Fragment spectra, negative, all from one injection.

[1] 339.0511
(59.014 20) = C2H3O2-
(71.014 8) = C3H3O2-
(101.025 6)
(121.030 9) = C7H5O2-
(149.024 8) = C8H5O3-
(161.024 7) = C9H5O3-
(225.092 7)
(239.035 9)
(253.051 11) = C15H9O4- loss of C3H2O3
(268.038 34) = C15H8O5-•
(281.046 24) = C16H9O5- loss of C2H2O2
(283.061 9) = C16H11O5- loss of C2O2
(295.168 7)
(296.033 38)
(309.041 15) = C17H9O6- loss of CH2O
(310.049 7) = C17H10O6-•
(311.057 17) = C17H11O6- loss of CO
(339.051 100) = C18H11O7- (precursor)
Tentatively Austocystin I, COc1c2c(cc3oc4cccc(O)c4c(=O)c13)OC1OC=CC21O or a related isomer (C18H12O7, [M-H]-). CE 27.5.
Possible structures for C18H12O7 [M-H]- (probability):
- Austocystin I, COc1c2c(cc3oc4cccc(O)c4c(=O)c13)OC1OC=CC21O: 29%
- 7-Methoxy-5,6:3',4'-bis(methylenedioxy)flavone, COc1cc2oc(-c3ccc4c(c3)OCO4)cc(=O)c2c2c1OCO2: 5%
- COc1c(C=O)c2c(c3oc(=O)c4c(c13)CCC4=O)C1C=COC1O2: 4%
- none of these: 62%

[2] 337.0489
(59.014 100) = C2H3O2-
(99.045 32) = C5H7O2-
(225.113 32)
(307.718 22)
(326.281 28)
Best ion formula, uncertain: C16H14ClO6-. CE 27.5.

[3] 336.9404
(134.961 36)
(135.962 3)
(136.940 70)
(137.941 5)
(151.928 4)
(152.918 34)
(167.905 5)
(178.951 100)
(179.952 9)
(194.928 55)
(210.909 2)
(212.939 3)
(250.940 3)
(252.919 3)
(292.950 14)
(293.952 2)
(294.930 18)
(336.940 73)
Likely inorganic or metal-containing ion. CE 27.5.

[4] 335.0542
(59.014 74) = C2H3O2-
(71.014 55) = C3H3O2-
(73.030 15) = C3H5O2-
(85.029 11) = C4H5O2-
(89.025 36) = C3H5O3-
(93.035 52) = C6H5O-
(101.025 29) = C4H5O3-
(111.045 36) = C6H7O2-
(113.025 17) = C5H5O3-
(119.035 15) = C4H7O4-
(125.036 10)
(125.061 14) = C7H9O2-
(131.035 13) = C5H7O4-
(137.025 100) = C7H5O3-
(138.056 9)
(155.035 40) = C7H7O4-
(187.061 11) = C8H11O5-
(218.140 10)
Best ion formula, uncertain: C13H16ClO8-. CE 27.5.

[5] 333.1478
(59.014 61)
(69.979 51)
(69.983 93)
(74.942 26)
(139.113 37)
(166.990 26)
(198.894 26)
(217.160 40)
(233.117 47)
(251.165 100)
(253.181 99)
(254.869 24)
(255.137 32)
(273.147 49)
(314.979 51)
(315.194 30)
Losses from the precursor: HPO3 to 253.181. Small ions: 139.113 C9H15O-, 59.014 C2H3O2-. No formula scored well. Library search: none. CE 27.5.

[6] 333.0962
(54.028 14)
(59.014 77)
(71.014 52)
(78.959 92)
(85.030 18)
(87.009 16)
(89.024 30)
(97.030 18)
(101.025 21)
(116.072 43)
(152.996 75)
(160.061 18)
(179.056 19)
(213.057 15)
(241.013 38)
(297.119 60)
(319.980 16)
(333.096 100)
Tentative formulas, best first: C10H22O10P-, score 0.61. Assuming C10H22O10P-: peaks explained: 179.056 C6H11O6-, 152.996 C3H6O5P-, 101.025 C4H5O3-, 97.030 C5H5O2-, 89.024 C3H5O3-, 87.009 C3H3O3-, 85.030 C4H5O2-, 78.959 O3P-, 71.014 C3H3O2-, 59.014 C2H3O2-. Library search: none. CE 27.5.

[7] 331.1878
(59.014 14) = C2H3O2-
(71.014 25) = C3H3O2-
(72.046 11) = C3H6NO-
(83.050 7) = C5H7O-
(84.045 7) = C4H6NO-
(98.025 11) = C4H4NO2-
(100.077 7) = C5H10NO-
(112.041 26) = C5H6NO2-
(124.041 17) = C6H6NO2-
(126.056 41) = C6H8NO2-
(126.093 36) = C7H12NO-
(140.072 8) = C7H10NO2-
(153.020 15) = C7H5O4-
(168.043 8) = C8H8O4-•
(184.062 64) = C8H10NO4-
(259.167 29) = C12H23N2O4- loss of C3H4O2
(313.178 5) = C15H25N2O5- loss of H2O
(331.188 100) = C15H27N2O6- (precursor)
Best ion formula, uncertain: C15H27N2O6-. CE 27.5.

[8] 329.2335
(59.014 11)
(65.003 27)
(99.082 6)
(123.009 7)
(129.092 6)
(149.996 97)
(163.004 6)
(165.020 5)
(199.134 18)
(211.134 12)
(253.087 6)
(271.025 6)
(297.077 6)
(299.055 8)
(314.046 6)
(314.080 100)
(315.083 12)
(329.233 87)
Best ion formula, uncertain: C18H33O5-. CE 27.5.

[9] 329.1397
(121.030 14) = C7H5O2-
(122.037 5)
(147.045 11) = C9H7O2-
(150.032 13) = C8H6O3-•
(158.037 14) = C10H6O2-•
(159.045 38) = C10H7O2-
(160.053 98) = C10H8O2-•
(161.061 35) = C10H9O2-
(163.040 14) = C9H7O3-
(164.048 12) = C9H8O3-•
(173.061 12) = C11H9O2-
(175.076 71) = C11H11O2-
(177.056 16) = C10H9O3-
(178.064 19) = C10H10O3-•
(193.087 8) = C11H13O3-
(299.020 9)
(314.043 11)
(329.139 100) = C19H21O5- (precursor)
Tentatively Imperanene, COc1cc(C=CC(CO)Cc2ccc(O)c(OC)c2)ccc1O or a related isomer (C19H22O5, [M-H]-). CE 27.5.
Possible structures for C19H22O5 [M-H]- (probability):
- Imperanene, COc1cc(C=CC(CO)Cc2ccc(O)c(OC)c2)ccc1O: 35%
- none of these: 65%

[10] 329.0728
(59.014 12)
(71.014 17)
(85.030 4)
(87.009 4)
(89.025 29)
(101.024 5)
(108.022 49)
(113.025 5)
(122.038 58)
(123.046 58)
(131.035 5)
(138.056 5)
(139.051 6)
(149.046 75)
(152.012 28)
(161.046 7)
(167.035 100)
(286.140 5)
Small ions: 161.046 C6H9O5-, 149.046 C5H9O5-, 139.051 C6H7N2O2-, 123.046 C7H7O2-, 101.024 C4H5O3-, 89.025 C3H5O3-, 71.014 C3H3O2-, 59.014 C2H3O2-. No formula scored well. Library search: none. CE 27.5.

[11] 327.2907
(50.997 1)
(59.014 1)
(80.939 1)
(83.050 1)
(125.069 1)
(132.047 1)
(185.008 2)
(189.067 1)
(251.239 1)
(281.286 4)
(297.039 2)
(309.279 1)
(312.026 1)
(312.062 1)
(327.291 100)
Ion formula C20H39O3-; adduct and structure open. CE 27.5.

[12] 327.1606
(116.155 1)
(149.024 1) = C8H5O3-
(174.069 1) = C11H10O2-•
(176.048 1) = C10H8O3-•
(203.035 4) = C11H7O4-
(204.043 4) = C11H8O4-•
(207.029 1)
(215.036 2) = C12H7O4-
(236.033 5)
(241.087 2) = C15H13O3- loss of C5H10O
(243.066 4) = C14H11O4- loss of C6H12
(244.072 1)
(245.154 1) = C16H21O2- loss of C4H2O2
(257.082 1) = C15H13O4- loss of C5H10
(258.089 1) = C15H14O4-•
(312.028 1)
(312.064 1)
(327.160 100) = C20H23O4- (precursor)
C20H23O4-; most likely C20H24O4 as [M-H]-. No structure assigned. CE 27.5.

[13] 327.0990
(58.030 12) = C2H4NO-
(70.030 9) = C3H4NO-
(74.025 100) = C2H4NO2-
(98.025 41) = C4H4NO2-
(116.036 14) = C4H6NO3-
(142.066 26) = C10H8N-
(170.061 12) = C11H8NO-
(180.082 12) = C13H10N-
(181.053 9)
(196.077 25) = C13H10NO-
(197.109 23) = C13H13N2-
(198.056 36) = C12H8NO2-
(224.072 21) = C14H10NO2-
(239.119 16) = C15H15N2O- loss of C2O4
(241.098 19) = C14H13N2O2- loss of C3H2O3
(283.109 22) = C16H15N2O3- loss of CO2
(285.088 24) = C15H13N2O4- loss of C2H2O
(327.098 85) = C17H15N2O5- (precursor)
Best ion formula, uncertain: C17H15N2O5-. CE 27.5.

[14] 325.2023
(57.035 9) = C3H5O-
(59.014 25) = C2H3O2-
(71.050 8) = C4H7O-
(85.066 4) = C5H9O-
(97.029 7) = C5H5O2-
(97.066 7) = C6H9O-
(109.066 34) = C7H9O-
(125.061 4) = C7H9O2-
(169.123 7) = C10H17O2-
(181.124 6) = C11H17O2-
(193.123 4) = C12H17O2-
(197.118 71) = C11H17O3-
(199.134 6) = C11H19O3-
(211.134 38) = C12H19O3-
(237.150 9) = C14H21O3- loss of C4H8O2
(249.149 5)
(289.181 5) = C18H25O3- loss of 2 H2O
(325.202 100) = C18H29O5- (precursor)
A weak lead: FA 18:3;O3, C18H30O5, [M-H]-. CE 27.5.

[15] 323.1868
(57.035 16) = C3H5O-
(59.014 29) = C2H3O2-
(71.050 30) = C4H7O-
(81.035 16) = C5H5O-
(83.050 44) = C5H7O-
(84.022 20)
(95.050 79) = C6H7O-
(97.066 20) = C6H9O-
(113.061 66) = C6H9O2-
(125.097 27) = C8H13O-
(135.082 22) = C9H11O-
(171.102 17) = C9H15O3-
(185.119 21) = C10H17O3-
(209.118 100) = C12H17O3-
(237.149 29) = C14H21O3- loss of C4H6O2
(287.167 25) = C18H23O3- loss of 2 H2O
(305.177 34) = C18H25O4- loss of H2O
(323.188 72) = C18H27O5- (precursor)
A weak lead: FA 18:4;O3, C18H28O5, [M-H]-. CE 27.5.

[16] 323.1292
(59.014 1)
(79.055 9) = C6H7-
(107.050 30) = C7H7O-
(108.053 1)
(129.071 1)
(131.087 2)
(170.074 4)
(171.081 1)
(173.061 5) = C11H9O2-
(188.084 11) = C12H12O2-•
(203.071 1)
(220.074 1)
(261.129 2)
(263.108 3) = C18H15O2- loss of C2H4O2
(279.139 71) = C19H19O2- loss of CO2
(280.143 8)
(305.118 8) = C20H17O3- loss of H2O
(323.129 100) = C20H19O4- (precursor)
Tentatively CC1(C)C=Cc2c(cc(CCc3ccccc3)c(C(=O)O)c2O)O1 or a related isomer (C20H20O4, [M-H]-). Likely class: Stilbenes. CE 27.5.
Possible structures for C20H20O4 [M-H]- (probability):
- CC1(C)C=Cc2c(cc(CCc3ccccc3)c(C(=O)O)c2O)O1: 29%
- CC1(C)C=Cc2c(O)cc(CCc3ccccc3)c(C(=O)O)c2O1: 10%
- CC1=CCc2c(cc(CCc3ccccc3)c(C(=O)O)c2O)OC1: 10%
- CC12COc3cc(CCc4ccccc4)c(C(=O)O)c(O)c3C1C2: 4%
- C=C(C)C=Cc1c(O)cc(CCc2ccccc2)c(C(=O)O)c1O: 4%
- none of these: 43%

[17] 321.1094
(59.014 73) = C2H3O2-
(71.014 18) = C3H3O2-
(73.030 12) = C3H5O2-
(82.030 14) = C4H4NO-
(89.025 12) = C3H5O3-
(92.051 37) = C6H6N-
(101.024 16) = C4H5O3-
(110.061 77) = C6H8NO-
(122.061 63) = C7H8NO-
(136.041 54) = C7H6NO2-
(154.051 12) = C7H8NO3-
(159.103 21)
(189.113 100)
(203.118 28)
(229.062 17) = C12H9N2O3- loss of C3H8O3
(247.109 46) = C13H15N2O3- loss of C2H2O3
(259.109 87) = C14H15N2O3- loss of CH2O3
(321.109 93) = C15H17N2O6- (precursor)
C15H17N2O6-; most likely C15H18N2O6 as [M-H]-. No structure assigned. CE 27.5.

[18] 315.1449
(57.035 6) = C3H5O-
(69.035 15) = C4H5O-
(71.014 3)
(71.050 3)
(73.030 3)
(88.041 6)
(89.044 2)
(111.081 4) = C7H11O-
(113.061 2)
(115.004 2)
(123.082 2)
(131.035 4)
(139.113 19) = C9H15O-
(183.103 100) = C10H15O3-
(184.053 3)
(184.106 5)
(200.138 2)
(243.066 2)
C15H23O7-; most likely C15H24O7 as [M-H]-. No structure assigned. CE 27.5.

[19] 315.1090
(59.014 1)
(70.032 1)
(109.030 3)
(112.040 2)
(123.045 76) = C7H7O2-
(124.040 2)
(124.049 3)
(125.025 1)
(140.072 1)
(151.004 3)
(153.021 2)
(153.056 100) = C8H9O3-
(154.059 4)
(169.014 2)
(184.062 7)
(315.108 2) = C14H19O8- (precursor)
Tentatively Cimidahurinine, OCCc1ccc(O)c(OC2OC(CO)C(O)C(O)C2O)c1 or a related isomer (C14H20O8, [M-H]-). Likely class: Organooxygen compounds. CE 27.5.
Possible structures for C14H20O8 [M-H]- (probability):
- 2-Hydroxy-4-(2-hydroxyethyl)phenyl-beta-D-glucopyranoside, OCCc1ccc(OC2OC(CO)C(O)C(O)C2O)c(O)c1: 10%
- Cimidahurinine, OCCc1ccc(O)c(OC2OC(CO)C(O)C(O)C2O)c1: 5%
- none of these: 85%

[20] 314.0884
(59.014 4)
(74.025 3)
(88.041 6) = C3H6NO2-
(98.025 3)
(123.033 23) = C6H5NO2-•
(130.088 10) = C6H12NO2-
(132.030 8) = C4H6NO4-
(138.056 100) = C7H8NO2-
(139.060 3)
(143.119 9)
(149.046 6) = C5H9O5-
(151.040 9) = C8H7O3-
(152.044 10)
(153.019 3)
(209.130 3)
(253.120 5)
(269.114 7)
(297.110 4)
C13H16NO8-; most likely C13H17NO8 as [M-H]-. No structure assigned. CE 27.5.
Possible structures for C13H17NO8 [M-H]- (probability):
- Cc1c(OC2OC(C(=O)O)C(O)C(O)C2O)c(=O)ccn1C: 11%
- none of these: 89%

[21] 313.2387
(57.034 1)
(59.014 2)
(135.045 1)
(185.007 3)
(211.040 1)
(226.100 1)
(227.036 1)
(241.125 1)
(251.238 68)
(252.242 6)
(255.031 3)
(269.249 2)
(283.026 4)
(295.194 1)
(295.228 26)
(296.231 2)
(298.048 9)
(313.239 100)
Losses from the precursor: H2O to 295.228. Tentative formulas, best first: C18H33O4-, score 0.95. If right, neutral C18H34O4, [M-H]-. Assuming C18H33O4-: peaks explained: 295.228 C18H31O3-, 251.238 C17H31O-. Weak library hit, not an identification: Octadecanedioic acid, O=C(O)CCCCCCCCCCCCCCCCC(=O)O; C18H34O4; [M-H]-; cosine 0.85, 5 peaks. CE 27.5.

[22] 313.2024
(59.014 100) = C2H3O2-
(149.996 2)
(183.045 4)
(199.040 4)
(211.040 6)
(226.027 6)
(227.035 12)
(239.035 3)
(242.022 6)
(255.030 12)
(267.067 3)
(270.018 9)
(283.025 18)
(284.026 3)
(285.040 5)
(298.014 3)
(298.048 51)
(299.052 4)
Best ion formula, uncertain: C17H29O5-. CE 27.5.

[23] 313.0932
(57.035 4) = C3H5O-
(59.014 12) = C2H3O2-
(71.014 43) = C3H3O2-
(73.030 10) = C3H5O2-
(75.009 5) = C2H3O3-
(83.014 6) = C4H3O2-
(85.030 26) = C4H5O2-
(99.009 6) = C4H3O3-
(101.024 19) = C4H5O3-
(106.043 7)
(107.050 100) = C7H7O-
(108.022 4)
(108.054 4)
(113.025 18) = C5H5O3-
(121.030 6) = C7H5O2-
(151.040 100) = C8H7O3-
(152.044 8)
(161.046 8) = C6H9O5-
Tentatively O=C(O)Cc1ccc(OC2OC(CO)C(O)C(O)C2O)cc1 or a related isomer (C14H18O8, [M-H]-). Likely class: Organooxygen compounds. CE 27.5.
Possible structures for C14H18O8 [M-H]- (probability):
- O=C(O)Cc1ccc(OC2OC(CO)C(O)C(O)C2O)cc1: 26%
- none of these: 74%

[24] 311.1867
(59.014 100) = C2H3O2-
(59.938 1)
(78.871 1)
(100.097 1)
(148.017 1)
(173.845 1)
(175.041 1)
(192.172 1)
(195.046 1)
(239.035 3)
(241.047 1)
(251.167 1)
(267.030 2)
(268.038 12)
(269.041 2)
(283.061 3)
(296.033 32)
(297.036 5)
Best ion formula, uncertain: C17H27O5-. CE 27.5.

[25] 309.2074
(57.035 12) = C3H5O-
(97.030 13) = C5H5O2-
(99.009 17) = C4H3O3-
(119.087 14) = C9H11-
(137.097 28) = C9H13O-
(145.030 15) = C9H5O2-
(147.045 14) = C9H7O2-
(171.103 77) = C9H15O3-
(185.118 22) = C10H17O3-
(187.076 27)
(209.155 24) = C13H21O2-
(251.107 13)
(261.129 15)
(275.108 42)
(291.140 99)
(291.196 69) = C18H27O3- loss of H2O
(305.117 17)
(309.206 100) = C18H29O4- (precursor)
Ion formula C18H29O4-; adduct and structure open. CE 27.5.

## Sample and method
Organism listed for the study: Amorpha fruticosa
Acquired on: Q Exactive
Project: Reference metabolome of Amorpha fruticosa, several tissues, redundant spectra removed
